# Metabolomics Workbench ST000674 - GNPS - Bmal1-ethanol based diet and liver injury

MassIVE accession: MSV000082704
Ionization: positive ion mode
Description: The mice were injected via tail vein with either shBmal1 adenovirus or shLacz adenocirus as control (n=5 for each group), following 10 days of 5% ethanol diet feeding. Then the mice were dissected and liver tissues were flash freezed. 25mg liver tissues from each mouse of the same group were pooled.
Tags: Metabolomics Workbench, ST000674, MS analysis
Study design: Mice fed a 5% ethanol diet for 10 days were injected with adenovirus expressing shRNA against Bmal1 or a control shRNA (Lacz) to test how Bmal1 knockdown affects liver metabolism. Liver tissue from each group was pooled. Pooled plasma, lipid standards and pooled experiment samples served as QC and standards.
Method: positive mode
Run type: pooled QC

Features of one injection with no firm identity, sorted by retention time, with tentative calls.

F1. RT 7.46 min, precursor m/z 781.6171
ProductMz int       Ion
781.6167  999       precursor
722.5469  213       C40H78NNaO6P+
640.5748  132
639.5720  8
598.5550  105
184.0734  8
What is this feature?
Likely formula C43H87N2O6P ([M+Na]+, ion C43H87N2NaO6P+). Class: Sphingolipids. (p = 0.90)

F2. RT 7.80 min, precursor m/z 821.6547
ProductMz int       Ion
821.6478  999       precursor
763.6039  59
762.5751  203       C43H82NNaO6P+
638.5844  105       C41H77NNaO2+
184.0731  13
What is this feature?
Probably SM 41:2;O2, C46H91N2O6P, as [M+Na]+. (p = 0.90)

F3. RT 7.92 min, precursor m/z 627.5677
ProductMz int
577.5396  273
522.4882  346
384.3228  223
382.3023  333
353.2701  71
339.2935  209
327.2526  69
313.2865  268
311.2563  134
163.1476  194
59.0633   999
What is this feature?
Composition C37H75N2O5+; not identified further. Another ion of the same compound would help confirm this.
